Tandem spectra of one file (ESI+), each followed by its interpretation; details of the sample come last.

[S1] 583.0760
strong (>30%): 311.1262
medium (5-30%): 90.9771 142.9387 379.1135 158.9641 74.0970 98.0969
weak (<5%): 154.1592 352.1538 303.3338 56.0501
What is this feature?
Small ions: 98.0969 C6H12N+, 74.0970 C4H12N+. No formula scored well. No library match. Retention time: 13.3 min.

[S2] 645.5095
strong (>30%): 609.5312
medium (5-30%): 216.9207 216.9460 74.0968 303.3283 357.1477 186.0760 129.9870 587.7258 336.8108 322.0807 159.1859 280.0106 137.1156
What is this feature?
Small ions: 159.1859 C9H23N2+, 74.0968 C4H12N+. No formula scored well. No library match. Retention time: 13.3 min.

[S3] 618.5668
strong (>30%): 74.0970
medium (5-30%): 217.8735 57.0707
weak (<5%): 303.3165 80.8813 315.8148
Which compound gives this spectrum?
Best ion formula, uncertain: C36H76NO6+. Retention time: 13.3 min.
Candidates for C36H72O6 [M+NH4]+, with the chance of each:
  0.16 2-(hydroxymethyl)-6-triacontan-2-yloxyoxane-3,4,5-triol, CCCCCCCCCCCCCCCCCCCCCCCCCCCCC(C)OC1OC(CO)C(O)C(O)C1O
  0.04 2-(hydroxymethyl)-6-triacontoxyoxane-3,4,5-triol, CCCCCCCCCCCCCCCCCCCCCCCCCCCCCCOC1OC(CO)C(O)C(O)C1O
  0.80 something else

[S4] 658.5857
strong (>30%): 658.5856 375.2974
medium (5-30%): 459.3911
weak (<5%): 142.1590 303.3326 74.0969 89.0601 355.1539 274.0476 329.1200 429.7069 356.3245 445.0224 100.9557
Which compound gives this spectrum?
Small ions: 142.1590 C9H20N+, 89.0601 C4H9O2+, 74.0969 C4H12N+. No formula scored well. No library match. Retention time: 13.6 min.

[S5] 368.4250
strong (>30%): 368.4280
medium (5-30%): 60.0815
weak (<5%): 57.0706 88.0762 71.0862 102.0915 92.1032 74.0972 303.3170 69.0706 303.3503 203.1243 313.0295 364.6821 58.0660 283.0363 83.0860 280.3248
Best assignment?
Best ion formula, uncertain: C25H54N+. The call may need more than this one scan. Retention time: 13.8 min.
Candidates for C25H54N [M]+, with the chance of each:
  0.48 docosyl(trimethyl)azanium, CCCCCCCCCCCCCCCCCCCCCC[N+](C)(C)C
  0.52 something else

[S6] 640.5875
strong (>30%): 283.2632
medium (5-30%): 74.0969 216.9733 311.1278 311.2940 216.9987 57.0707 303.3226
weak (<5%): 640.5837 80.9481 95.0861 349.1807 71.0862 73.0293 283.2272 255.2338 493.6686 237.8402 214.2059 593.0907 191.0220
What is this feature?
Best ion formula, uncertain: C39H78NO5+. Retention time: 13.4 min.

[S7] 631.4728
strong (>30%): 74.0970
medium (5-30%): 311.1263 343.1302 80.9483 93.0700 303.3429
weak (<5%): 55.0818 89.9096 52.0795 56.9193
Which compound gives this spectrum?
Small ions: 93.0700 C7H9+, 74.0970 C4H12N+. No formula scored well. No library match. Retention time: 13.2 min.

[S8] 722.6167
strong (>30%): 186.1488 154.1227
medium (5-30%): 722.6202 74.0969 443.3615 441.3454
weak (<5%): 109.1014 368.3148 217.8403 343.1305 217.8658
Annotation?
Small ions: 154.1227 C9H16NO+, 74.0969 C4H12N+. No formula scored well. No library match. Retention time: 13.6 min.

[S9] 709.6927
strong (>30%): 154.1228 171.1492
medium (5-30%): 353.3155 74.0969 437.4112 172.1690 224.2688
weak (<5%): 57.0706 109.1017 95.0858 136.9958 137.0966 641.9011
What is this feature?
Small ions: 171.1492 C9H19N2O+, 154.1228 C9H16NO+, 74.0969 C4H12N+. Ranked ion formulas (unconfirmed): C43H89N4O3+ (score 0.25, explains 74%). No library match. Retention time: 13.7 min.

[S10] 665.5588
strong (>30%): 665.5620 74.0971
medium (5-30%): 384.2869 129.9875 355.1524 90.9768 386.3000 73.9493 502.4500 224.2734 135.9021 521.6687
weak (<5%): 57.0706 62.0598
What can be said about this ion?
Small ions: 74.0971 C4H12N+, 62.0598 C2H8NO+. No formula scored well. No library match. Retention time: 13.7 min.

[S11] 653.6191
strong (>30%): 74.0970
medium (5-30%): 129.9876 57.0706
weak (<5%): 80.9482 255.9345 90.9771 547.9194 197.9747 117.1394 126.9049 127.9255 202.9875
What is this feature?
Assigned ions: 74.0970 C4H12N+, 57.0706 C4H9+. Best ion formula, uncertain: C40H81N2O4+. Retention time: 13.1 min.

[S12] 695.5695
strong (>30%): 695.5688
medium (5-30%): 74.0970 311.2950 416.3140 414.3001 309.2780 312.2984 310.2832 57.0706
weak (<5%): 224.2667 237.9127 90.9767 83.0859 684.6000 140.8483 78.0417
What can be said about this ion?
Small ions: 83.0859 C6H11+, 74.0970 C4H12N+. No formula scored well. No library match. Retention time: 13.1 min.

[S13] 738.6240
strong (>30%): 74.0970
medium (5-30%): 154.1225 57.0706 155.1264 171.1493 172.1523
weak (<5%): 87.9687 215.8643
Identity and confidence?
Best ion formula, uncertain: C44H84NO7+. Retention time: 13.6 min.

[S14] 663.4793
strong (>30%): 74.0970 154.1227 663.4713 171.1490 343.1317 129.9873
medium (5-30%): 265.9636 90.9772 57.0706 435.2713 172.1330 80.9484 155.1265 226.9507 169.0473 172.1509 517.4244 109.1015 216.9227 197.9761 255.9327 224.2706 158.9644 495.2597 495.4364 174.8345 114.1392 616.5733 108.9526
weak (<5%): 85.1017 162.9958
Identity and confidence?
Small ions: 154.1227 C9H16NO+, 109.1015 C8H13+, 74.0970 C4H12N+. No formula scored well. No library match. Retention time: 13.7 min.

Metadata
Source given for the study: environmental samples
Mass spectrometer: Q Exactive HF
Study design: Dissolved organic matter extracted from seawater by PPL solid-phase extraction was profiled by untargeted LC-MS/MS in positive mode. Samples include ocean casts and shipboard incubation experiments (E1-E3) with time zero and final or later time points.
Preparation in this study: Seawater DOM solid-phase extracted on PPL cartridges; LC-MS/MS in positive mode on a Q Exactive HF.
Extract: PPL solid-phase extraction
Setting: incubation experiment E3
Material: seawater dissolved organic matter
Method: LC-MS/MS positive mode, Q Exactive HF
Dataset: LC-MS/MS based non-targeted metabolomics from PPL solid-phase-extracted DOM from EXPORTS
